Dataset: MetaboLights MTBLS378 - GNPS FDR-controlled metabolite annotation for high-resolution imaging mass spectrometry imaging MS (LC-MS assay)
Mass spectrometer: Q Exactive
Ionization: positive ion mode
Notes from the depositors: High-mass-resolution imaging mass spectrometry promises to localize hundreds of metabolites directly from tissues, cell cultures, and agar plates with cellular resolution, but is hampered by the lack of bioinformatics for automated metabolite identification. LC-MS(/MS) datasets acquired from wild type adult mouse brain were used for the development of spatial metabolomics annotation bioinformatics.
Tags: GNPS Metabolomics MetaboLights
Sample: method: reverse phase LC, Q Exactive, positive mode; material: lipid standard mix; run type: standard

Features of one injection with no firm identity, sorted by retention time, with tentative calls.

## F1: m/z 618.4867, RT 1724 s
86.0971 ; intensité 21 C5H12N+
104.1076 ; intensité 3
124.9999 ; intensité 4
164.9299 ; intensité 13
184.0735 ; intensité 100
220.9614 ; intensité 3
264.2690 ; intensité 35 C18H34N+
572.3056 ; intensité 20
600.4732 ; intensité 17
Result: C34H69NO6P+; most likely C34H68NO6P as [M+H]+. No structure assigned. Class: Sphingolipids.

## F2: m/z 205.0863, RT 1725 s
57.0708 ; intensité 16 C4H9+ (loss of C8H4O3)
87.0448 ; intensité 10 C4H7O2+ (loss of C8H6O)
149.0235 ; intensité 100 C8H5O3+ (loss of C4H8)
188.0712 ; intensité 9
Result: [M+H-H2O]+ of C12H14O4; probably Monobutyl phthalate, CCCCOC(=O)c1ccccc1C(=O)O or a near isomer.
Chance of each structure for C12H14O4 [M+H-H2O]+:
  Monobutyl phthalate, CCCCOC(=O)c1ccccc1C(=O)O: 0.41
  other: 0.59

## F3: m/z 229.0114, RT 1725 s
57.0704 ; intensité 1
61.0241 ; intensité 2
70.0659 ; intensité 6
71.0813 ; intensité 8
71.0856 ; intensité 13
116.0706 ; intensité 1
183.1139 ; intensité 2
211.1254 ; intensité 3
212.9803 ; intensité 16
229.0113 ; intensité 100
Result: Formula: undetermined. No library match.

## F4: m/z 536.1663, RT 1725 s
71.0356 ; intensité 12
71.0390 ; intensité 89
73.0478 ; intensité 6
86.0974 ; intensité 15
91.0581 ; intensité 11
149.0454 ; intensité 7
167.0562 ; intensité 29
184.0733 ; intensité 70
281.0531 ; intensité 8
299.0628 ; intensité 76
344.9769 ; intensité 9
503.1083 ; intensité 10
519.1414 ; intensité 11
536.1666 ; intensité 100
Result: Likely siloxane background ion. This scan alone may not settle the call.

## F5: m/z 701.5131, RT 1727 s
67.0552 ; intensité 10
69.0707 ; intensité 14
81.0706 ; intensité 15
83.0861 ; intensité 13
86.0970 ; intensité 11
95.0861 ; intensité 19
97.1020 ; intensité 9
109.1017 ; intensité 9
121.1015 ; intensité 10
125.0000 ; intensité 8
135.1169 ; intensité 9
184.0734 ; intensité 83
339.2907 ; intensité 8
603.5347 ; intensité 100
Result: By mass alone: 135.1169 C10H15+, 121.1015 C9H13+, 109.1017 C8H13+, 97.1020 C7H13+, 95.0861 C7H11+, 86.0970 C5H12N+, 83.0861 C6H11+, 81.0706 C6H9+, 69.0707 C5H9+, 67.0552 C5H7+. Candidate ion formulas, none certain: C38H73N2O7S+, score 0.27. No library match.

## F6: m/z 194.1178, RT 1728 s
58.0660 ; intensité 12 C3H8N+ (loss of C8H8O2)
135.0441 ; intensité 26 C8H7O2+ (loss of C3H9N)
194.1176 ; intensité 100 C11H16NO2+ precursor
Result: C11H16NO2+; most likely C11H15NO2 as [M+H]+. No structure assigned.
Chance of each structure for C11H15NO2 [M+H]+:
  1,3-Benzodioxolylbutanamine, CCC(N)Cc1ccc2c(c1)OCO2: 0.16
  3-[[ethyl(methyl)amino]methyl]benzoic acid, CCN(C)Cc1cccc(C(=O)O)c1: 0.05
  other: 0.79

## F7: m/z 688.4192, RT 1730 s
72.0865 ; intensité 5
86.0971 ; intensité 15 C5H12N+
104.1077 ; intensité 4 C5H14NO+
125.0002 ; intensité 7
184.0734 ; intensité 100
688.4196 ; intensité 18 C35H63NO10P+ precursor
Result: C35H63NO10P+; most likely C35H62NO10P as [M+H]+. No structure assigned.

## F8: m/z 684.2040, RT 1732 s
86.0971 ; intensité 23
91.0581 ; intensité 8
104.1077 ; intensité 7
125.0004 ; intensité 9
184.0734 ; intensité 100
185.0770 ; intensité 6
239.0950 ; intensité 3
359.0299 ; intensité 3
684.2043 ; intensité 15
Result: Likely siloxane background ion. This scan alone may not settle the call.

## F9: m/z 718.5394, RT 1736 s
55.0551 ; intensité 5 C4H7+
67.0551 ; intensité 10 C5H7+
69.0706 ; intensité 14 C5H9+
81.0705 ; intensité 14 C6H9+
83.0862 ; intensité 14 C6H11+
93.0704 ; intensité 5 C7H9+
95.0860 ; intensité 18 C7H11+
97.1016 ; intensité 12 C7H13+
109.1015 ; intensité 10 C8H13+
121.1013 ; intensité 11 C9H13+
135.1169 ; intensité 10 C10H15+
155.0103 ; intensité 6 C3H8O5P+
184.0734 ; intensité 10
603.5345 ; intensité 100
Result: Ion formula C39H77NO8P+; adduct and structure open. Class: Glycerophospholipids.

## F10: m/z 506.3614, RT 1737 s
168.1383 ; intensité 4
264.2686 ; intensité 100 C18H34N+
390.3738 ; intensité 7
408.3835 ; intensité 25
488.3499 ; intensité 66
506.3598 ; intensité 4 C26H53NO6P+ precursor
Result: Probably CerP 26:1;O2, C26H52NO6P, as [M+H]+.
